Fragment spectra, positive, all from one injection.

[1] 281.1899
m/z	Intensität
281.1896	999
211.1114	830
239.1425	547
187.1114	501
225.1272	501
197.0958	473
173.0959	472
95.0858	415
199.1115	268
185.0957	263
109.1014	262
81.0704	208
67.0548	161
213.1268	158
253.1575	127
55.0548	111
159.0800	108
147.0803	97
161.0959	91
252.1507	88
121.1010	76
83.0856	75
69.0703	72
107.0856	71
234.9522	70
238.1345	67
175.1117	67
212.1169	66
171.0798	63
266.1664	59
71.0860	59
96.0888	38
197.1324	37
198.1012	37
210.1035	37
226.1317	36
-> Small ions: 173.0959 C12H13O+, 161.0959 C11H13O+, 147.0803 C10H11O+, 121.1010 C9H13+, 109.1014 C8H13+, 107.0856 C8H11+, 95.0858 C7H11+, 83.0856 C6H11+, 81.0704 C6H9+, 71.0860 C5H11+, 69.0703 C5H9+, 67.0548 C5H7+. Formula: undetermined. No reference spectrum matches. Observed at 4.7 min.

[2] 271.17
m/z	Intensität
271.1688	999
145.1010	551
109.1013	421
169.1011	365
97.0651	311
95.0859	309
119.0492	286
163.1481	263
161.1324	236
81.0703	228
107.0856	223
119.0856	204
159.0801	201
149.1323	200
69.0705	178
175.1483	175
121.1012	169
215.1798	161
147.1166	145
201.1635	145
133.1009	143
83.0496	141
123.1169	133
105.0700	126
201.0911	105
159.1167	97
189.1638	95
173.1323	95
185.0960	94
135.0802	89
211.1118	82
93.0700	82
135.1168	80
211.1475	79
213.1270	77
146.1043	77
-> Small ions: 173.1323 C13H17+, 169.1011 C13H13+, 163.1481 C12H19+, 161.1324 C12H17+, 159.1167 C12H15+, 149.1323 C11H17+, 145.1010 C11H13+, 135.1168 C10H15+, 135.0802 C9H11O+, 133.1009 C10H13+, 123.1169 C9H15+, 121.1012 C9H13+, 119.0856 C9H11+, 109.1013 C8H13+, 107.0856 C8H11+, 105.0700 C8H9+, 97.0651 C6H9O+, 95.0859 C7H11+, 93.0700 C7H9+, 83.0496 C5H7O+, 81.0703 C6H9+. Formula: undetermined. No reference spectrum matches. Observed at 4.7 min.

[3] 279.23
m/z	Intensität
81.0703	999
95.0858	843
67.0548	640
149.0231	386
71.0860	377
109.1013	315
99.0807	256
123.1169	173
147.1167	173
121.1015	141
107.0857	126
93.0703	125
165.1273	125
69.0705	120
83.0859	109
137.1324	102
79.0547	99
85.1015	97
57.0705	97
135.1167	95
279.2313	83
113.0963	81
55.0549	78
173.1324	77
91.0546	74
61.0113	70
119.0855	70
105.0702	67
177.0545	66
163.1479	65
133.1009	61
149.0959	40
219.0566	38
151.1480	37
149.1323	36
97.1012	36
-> Small ions: 165.1273 C11H17O+, 147.1167 C11H15+, 137.1324 C10H17+, 135.1167 C10H15+, 133.1009 C10H13+, 123.1169 C9H15+, 119.0855 C9H11+, 113.0963 C7H13O+, 109.1013 C8H13+, 99.0807 C6H11O+, 85.1015 C6H13+, 83.0859 C6H11+, 79.0547 C6H7+, 71.0860 C5H11+, 67.0548 C5H7+. Formula: undetermined. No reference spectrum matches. Observed at 4.7 min.

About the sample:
Organism or sample type: Euphorbiaceae
Mass spectrometer: Q-Exactive Plus
Preparation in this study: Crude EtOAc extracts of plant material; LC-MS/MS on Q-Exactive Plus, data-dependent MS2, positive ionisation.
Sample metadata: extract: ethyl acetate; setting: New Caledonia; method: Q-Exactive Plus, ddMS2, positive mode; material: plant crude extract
Dataset: New Caledonian Euphorbiaceae part2
